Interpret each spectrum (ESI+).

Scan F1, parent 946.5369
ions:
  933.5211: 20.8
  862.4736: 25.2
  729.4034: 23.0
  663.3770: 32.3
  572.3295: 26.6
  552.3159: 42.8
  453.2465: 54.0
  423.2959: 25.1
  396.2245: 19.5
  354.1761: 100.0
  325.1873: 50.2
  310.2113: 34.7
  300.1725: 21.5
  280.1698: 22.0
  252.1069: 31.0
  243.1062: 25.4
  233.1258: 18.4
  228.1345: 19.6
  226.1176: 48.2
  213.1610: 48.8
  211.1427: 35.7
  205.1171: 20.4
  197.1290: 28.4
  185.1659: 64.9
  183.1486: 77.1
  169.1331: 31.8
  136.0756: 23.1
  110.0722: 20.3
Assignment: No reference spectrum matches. No confident formula. By mass alone: 136.0756 C8H10NO+. Commonly read as 136.0756 (tyrosine immonium), though other structures fit. Retention time: 278 s.

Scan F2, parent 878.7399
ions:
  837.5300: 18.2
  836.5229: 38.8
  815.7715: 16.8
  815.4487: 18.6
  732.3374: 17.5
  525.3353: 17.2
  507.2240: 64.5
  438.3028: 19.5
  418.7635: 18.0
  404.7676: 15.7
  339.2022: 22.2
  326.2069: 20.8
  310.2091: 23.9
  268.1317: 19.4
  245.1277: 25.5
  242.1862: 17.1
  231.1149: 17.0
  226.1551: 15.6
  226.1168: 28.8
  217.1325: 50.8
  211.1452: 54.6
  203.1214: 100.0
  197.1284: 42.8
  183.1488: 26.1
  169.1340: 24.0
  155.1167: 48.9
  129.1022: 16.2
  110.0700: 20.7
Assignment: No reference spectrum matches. No confident formula. By mass alone: 169.1340 C9H17N2O+, 129.1022 C6H13N2O+. Retention time: 288 s.

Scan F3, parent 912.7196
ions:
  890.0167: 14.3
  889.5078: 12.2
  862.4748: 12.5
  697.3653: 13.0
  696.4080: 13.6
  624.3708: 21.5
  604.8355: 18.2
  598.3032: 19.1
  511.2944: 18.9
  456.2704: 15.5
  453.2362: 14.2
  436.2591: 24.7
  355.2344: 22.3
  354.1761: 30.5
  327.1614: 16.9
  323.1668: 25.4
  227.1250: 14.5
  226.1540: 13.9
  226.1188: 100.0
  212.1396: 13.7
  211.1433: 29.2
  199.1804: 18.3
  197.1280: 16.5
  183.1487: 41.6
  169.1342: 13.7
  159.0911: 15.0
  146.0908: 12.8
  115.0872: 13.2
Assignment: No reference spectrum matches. No confident formula. By mass alone: 169.1342 C9H17N2O+, 115.0872 C5H11N2O+. Retention time: 290 s.

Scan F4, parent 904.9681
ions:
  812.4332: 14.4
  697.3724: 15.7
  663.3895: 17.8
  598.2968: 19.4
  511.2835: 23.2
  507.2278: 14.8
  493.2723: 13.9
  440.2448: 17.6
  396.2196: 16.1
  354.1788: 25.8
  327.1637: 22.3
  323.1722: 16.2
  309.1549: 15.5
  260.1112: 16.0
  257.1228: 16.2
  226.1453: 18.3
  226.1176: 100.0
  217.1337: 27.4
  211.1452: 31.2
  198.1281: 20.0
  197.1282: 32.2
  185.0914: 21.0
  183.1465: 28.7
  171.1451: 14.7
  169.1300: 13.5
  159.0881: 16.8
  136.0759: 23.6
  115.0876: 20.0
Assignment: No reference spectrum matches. No confident formula. By mass alone: 136.0759 C8H10NO+. Commonly read as 136.0759 (tyrosine immonium), though other structures fit. Retention time: 303 s.

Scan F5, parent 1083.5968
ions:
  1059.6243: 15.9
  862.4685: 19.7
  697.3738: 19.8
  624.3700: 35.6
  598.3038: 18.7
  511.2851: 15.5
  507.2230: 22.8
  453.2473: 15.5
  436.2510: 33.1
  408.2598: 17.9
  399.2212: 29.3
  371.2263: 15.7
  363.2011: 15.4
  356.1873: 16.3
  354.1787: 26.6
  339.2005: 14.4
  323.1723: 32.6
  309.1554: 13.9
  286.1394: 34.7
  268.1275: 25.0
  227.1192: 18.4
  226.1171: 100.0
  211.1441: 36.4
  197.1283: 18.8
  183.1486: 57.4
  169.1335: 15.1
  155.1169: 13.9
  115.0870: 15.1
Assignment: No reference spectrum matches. No confident formula. By mass alone: 169.1335 C9H17N2O+, 115.0870 C5H11N2O+. Retention time: 312 s.

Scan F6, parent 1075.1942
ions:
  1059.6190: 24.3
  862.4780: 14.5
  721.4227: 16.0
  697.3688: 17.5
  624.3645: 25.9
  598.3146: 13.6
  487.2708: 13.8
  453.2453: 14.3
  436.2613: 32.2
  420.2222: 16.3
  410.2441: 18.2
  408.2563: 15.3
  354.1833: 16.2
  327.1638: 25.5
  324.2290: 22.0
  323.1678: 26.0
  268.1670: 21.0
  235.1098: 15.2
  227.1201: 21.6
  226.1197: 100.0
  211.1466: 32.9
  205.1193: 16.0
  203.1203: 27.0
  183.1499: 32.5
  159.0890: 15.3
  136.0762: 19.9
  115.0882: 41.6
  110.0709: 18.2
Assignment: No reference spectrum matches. No confident formula. By mass alone: 136.0762 C8H10NO+, 110.0709 C5H8N3+. Commonly read as 136.0762 (tyrosine immonium), 110.0709 (histidine immonium), though other structures fit. Retention time: 314 s.

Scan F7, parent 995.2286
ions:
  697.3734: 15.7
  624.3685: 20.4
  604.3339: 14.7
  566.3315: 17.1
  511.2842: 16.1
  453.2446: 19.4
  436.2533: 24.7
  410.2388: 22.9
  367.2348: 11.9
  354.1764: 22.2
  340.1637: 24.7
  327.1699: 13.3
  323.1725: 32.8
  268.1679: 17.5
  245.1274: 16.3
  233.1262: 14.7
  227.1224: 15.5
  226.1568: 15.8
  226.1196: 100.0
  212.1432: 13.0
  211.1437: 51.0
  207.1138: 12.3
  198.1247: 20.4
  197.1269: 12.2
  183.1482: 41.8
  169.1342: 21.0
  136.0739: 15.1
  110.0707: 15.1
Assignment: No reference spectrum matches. No confident formula. By mass alone: 169.1342 C9H17N2O+, 110.0707 C5H8N3+. Commonly read as 110.0707 (histidine immonium), though other structures fit. Retention time: 318 s.

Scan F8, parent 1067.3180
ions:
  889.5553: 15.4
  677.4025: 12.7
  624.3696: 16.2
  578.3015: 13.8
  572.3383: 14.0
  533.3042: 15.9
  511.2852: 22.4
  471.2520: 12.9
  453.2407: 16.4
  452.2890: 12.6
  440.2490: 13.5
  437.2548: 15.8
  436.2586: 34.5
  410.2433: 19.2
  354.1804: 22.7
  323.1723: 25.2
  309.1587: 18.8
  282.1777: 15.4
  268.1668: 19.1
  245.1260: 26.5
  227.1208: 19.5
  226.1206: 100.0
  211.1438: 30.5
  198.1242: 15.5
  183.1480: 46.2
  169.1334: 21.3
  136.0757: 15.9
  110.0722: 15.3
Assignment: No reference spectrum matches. No confident formula. By mass alone: 169.1334 C9H17N2O+, 136.0757 C8H10NO+. Commonly read as 136.0757 (tyrosine immonium), though other structures fit. Retention time: 319 s.

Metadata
Organism or sample type: Homo sapiens
Mass spectrometer: maXis
This injection: extract: methanol-water (4:1); method: positive ESI, C18 RP-UPLC, maXis Impact, 5 uL injection; clinical group: healthy; material: breast milk
Keywords: breast milk, GNPS, SEED CMI
